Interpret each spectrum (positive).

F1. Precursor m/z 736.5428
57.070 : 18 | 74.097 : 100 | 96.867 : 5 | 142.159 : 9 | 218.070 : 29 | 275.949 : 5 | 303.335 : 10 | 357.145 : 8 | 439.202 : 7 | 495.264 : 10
Low-mass fragments fit 74.097 C4H12N+, 57.070 C4H9+. Observed at 12.0 min.

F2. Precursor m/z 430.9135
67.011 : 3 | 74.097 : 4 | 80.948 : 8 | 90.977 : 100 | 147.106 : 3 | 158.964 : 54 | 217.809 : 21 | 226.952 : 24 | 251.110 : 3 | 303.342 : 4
Likely salt cluster ion: C6H6O12Na7+. (p = 0.84). Observed at 12.0 min.

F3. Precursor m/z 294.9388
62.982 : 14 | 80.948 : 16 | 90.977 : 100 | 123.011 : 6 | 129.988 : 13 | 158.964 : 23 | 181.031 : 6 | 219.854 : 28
Likely inorganic or metal-containing ion. (p = 0.80). Observed at 12.1 min.

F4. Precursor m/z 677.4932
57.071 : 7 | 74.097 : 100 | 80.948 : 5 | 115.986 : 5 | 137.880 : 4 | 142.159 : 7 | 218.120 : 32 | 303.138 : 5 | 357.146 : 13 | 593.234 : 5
Low-mass fragments fit 142.159 C9H20N+, 74.097 C4H12N+. Observed at 12.1 min.

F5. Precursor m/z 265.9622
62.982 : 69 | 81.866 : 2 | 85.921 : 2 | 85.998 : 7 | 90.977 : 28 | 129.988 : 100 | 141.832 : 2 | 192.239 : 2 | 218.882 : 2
Likely inorganic or metal-containing ion. (p = 0.80). Observed at 12.0 min.

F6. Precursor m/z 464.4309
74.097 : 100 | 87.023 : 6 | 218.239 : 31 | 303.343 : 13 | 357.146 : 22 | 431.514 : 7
Ion formula C26H58NO5+; adduct and structure open. Class: Organooxygen compounds. This scan alone may not settle the call. (p = 0.97). Observed at 12.0 min.

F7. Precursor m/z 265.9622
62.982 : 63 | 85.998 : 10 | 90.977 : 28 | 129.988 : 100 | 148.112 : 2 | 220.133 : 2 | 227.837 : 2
Likely inorganic or metal-containing ion. (p = 0.80). Observed at 12.0 min.

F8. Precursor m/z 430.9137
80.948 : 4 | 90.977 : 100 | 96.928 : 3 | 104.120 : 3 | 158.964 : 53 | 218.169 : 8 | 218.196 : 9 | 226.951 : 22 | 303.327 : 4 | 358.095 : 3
Likely salt cluster ion: C6H6O12Na7+. (p = 0.84). Observed at 12.1 min.

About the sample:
Source given for the study: environmental samples
Mass spectrometer: Q Exactive
Study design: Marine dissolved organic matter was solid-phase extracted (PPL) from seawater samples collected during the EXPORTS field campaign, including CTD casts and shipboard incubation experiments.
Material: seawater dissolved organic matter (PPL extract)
Setting: shipboard incubation experiment
Method: LC-MS/MS positive mode, Q Exactive
Study: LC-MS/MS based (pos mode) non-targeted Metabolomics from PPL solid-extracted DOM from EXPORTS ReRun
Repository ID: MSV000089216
